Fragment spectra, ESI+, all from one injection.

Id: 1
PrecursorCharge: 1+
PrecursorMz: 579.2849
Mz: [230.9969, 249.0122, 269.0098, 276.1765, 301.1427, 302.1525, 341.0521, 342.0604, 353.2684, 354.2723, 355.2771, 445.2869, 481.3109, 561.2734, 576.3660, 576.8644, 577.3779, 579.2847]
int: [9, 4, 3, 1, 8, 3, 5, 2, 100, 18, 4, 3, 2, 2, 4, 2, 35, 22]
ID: Probably SQMG 16:0, C25H48O11S, as [M+Na]+. It comes off at 4.3 min.

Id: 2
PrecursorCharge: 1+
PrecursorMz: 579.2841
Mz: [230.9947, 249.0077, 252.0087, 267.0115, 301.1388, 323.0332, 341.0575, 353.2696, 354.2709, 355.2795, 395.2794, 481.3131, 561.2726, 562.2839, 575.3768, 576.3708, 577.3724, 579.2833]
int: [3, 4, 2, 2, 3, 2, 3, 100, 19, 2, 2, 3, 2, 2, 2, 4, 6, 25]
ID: Probably SQMG 16:0, C25H48O11S, as [M+Na]+. It comes off at 4.3 min.
Peaks: 579.2833 C25H48NaO11S+ (precursor); 353.2696 C21H37O4+

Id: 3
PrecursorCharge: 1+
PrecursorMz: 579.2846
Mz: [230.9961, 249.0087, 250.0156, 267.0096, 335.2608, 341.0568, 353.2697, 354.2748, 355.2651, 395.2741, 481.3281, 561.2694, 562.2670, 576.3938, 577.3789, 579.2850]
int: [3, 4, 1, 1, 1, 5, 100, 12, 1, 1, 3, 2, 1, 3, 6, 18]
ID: Probably SQMG 16:0, C25H48O11S, as [M+Na]+. It comes off at 4.3 min.
Peaks: 579.2850 C25H48NaO11S+ (precursor); 353.2697 C21H37O4+

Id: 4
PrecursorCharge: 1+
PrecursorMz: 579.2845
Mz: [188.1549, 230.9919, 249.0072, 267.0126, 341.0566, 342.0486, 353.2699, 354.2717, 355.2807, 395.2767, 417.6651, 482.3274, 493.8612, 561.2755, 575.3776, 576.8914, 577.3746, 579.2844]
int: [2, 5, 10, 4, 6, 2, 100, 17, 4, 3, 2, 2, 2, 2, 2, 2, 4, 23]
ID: Probably SQMG 16:0, C25H48O11S, as [M+Na]+. It comes off at 4.3 min.
Peaks: 579.2844 C25H48NaO11S+ (precursor); 355.2807 C19H40NaO4+; 353.2699 C21H37O4+; 249.0072 C8H9O7S+

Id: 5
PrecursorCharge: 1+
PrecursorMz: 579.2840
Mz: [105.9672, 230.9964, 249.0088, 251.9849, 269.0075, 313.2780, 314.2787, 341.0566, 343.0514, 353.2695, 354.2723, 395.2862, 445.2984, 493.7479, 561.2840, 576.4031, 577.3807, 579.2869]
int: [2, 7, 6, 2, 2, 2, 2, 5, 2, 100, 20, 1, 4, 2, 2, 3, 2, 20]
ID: Probably SQMG 16:0, C25H48O11S, as [M+Na]+. It comes off at 4.4 min.
Peaks: 579.2869 C25H48NaO11S+ (precursor); 353.2695 C21H37O4+

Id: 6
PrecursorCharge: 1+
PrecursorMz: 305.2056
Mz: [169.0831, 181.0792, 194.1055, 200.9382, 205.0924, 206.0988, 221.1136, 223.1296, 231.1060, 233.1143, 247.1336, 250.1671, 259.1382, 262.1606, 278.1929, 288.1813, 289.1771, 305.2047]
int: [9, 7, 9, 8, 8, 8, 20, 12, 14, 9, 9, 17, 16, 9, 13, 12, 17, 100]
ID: Mass differences fit HCN to 278.1929. Candidate ion formulas, none certain: C14H29N2O5+ (43% of fragment height). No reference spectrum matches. It comes off at 4.4 min.

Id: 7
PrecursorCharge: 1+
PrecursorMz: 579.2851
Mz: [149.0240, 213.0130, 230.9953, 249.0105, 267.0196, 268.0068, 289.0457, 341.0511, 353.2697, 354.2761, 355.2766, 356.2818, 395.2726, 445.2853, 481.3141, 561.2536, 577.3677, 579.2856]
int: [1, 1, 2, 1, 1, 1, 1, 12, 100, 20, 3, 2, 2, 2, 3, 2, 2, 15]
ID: Probably SQMG 16:0, C25H48O11S, as [M+Na]+. It comes off at 4.4 min.
Peaks: 579.2856 C25H48NaO11S+ (precursor); 353.2697 C21H37O4+

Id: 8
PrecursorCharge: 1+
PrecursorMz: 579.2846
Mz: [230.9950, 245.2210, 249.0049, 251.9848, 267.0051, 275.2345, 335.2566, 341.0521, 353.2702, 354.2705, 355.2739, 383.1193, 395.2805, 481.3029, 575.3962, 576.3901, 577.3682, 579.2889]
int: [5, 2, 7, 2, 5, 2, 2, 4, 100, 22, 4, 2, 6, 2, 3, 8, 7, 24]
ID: Probably SQMG 16:0, C25H48O11S, as [M+Na]+. It comes off at 4.4 min.
Peaks: 353.2702 C21H37O4+

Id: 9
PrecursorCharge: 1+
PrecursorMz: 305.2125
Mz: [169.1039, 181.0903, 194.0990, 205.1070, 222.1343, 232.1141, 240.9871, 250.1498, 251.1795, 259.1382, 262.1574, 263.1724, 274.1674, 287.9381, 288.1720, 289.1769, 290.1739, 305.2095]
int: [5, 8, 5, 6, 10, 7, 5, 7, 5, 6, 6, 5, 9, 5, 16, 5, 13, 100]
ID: Tentative composition C19H29O3+. It comes off at 4.5 min.

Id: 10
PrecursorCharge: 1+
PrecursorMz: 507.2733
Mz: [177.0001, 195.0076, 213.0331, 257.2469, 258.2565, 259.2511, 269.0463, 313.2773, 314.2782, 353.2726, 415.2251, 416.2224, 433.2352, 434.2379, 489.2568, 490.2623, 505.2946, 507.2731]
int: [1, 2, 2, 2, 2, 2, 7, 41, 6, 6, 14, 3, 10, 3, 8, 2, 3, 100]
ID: Tentative composition C22H45NaO9P+. This scan alone may not settle the call. It comes off at 4.6 min.

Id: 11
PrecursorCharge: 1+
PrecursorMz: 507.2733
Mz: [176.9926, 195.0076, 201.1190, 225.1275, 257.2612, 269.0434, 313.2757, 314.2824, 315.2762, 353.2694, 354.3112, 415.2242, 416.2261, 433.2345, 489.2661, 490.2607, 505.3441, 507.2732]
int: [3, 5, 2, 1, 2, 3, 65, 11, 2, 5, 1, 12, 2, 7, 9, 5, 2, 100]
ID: Probably LPG 16:0, C22H45O9P, as [M+Na]+. It comes off at 4.6 min.
Peaks: 507.2732 C22H45NaO9P+ (precursor); 353.2694 C21H37O4+; 313.2757 C19H37O3+; 176.9926 C3H7NaO5P+

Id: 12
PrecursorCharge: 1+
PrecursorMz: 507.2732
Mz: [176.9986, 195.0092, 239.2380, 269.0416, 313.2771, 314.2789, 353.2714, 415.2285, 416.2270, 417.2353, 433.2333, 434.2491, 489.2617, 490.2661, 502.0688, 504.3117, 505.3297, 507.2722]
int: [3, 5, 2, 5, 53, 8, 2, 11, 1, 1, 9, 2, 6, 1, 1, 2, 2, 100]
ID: Tentative composition C22H45NaO9P+. This scan alone may not settle the call. It comes off at 4.6 min.

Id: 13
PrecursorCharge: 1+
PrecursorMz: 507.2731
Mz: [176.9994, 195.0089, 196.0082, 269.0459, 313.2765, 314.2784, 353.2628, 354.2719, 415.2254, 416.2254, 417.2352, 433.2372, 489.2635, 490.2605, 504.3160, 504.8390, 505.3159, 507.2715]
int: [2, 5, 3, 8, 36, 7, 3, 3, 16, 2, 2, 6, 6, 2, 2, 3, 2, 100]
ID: The ion is C22H45NaO9P+. It comes off at 4.7 min.

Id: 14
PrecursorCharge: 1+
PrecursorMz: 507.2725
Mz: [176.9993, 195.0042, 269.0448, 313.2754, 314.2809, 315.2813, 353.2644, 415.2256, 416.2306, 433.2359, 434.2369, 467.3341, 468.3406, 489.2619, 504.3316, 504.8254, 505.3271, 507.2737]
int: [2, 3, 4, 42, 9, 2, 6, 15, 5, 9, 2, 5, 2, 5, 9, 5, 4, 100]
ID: Tentatively the lipid LPG 16:0 (C22H45O9P, [M+Na]+). It comes off at 4.7 min.
Peaks: 507.2737 C22H45NaO9P+ (precursor); 489.2619 C22H43NaO8P+ (loss of H2O); 415.2256 C21H36O6P+ (loss of CH9NaO3); 353.2644 C19H38NaO4+; 313.2754 C19H37O3+

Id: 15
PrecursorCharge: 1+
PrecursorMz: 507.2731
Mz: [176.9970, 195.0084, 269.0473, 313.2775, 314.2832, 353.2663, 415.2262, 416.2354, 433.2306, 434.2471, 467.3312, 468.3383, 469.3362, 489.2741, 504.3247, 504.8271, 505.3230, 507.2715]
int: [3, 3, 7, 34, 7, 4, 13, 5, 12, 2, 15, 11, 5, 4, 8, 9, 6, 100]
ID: Tentative composition C22H45NaO9P+. It comes off at 4.7 min.

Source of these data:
Acquired on: microQTOF
Study design: Purified natural product standards from a freshwater cyanobacteria culture collection, run on a microQTOF for a GNPS library. No experimental groups are compared.
Sample: method: microQTOF; run type: standard; material: Bauerine C
Title: Freshwater Cyanobacteria Standards University of Hawaii at Manoa
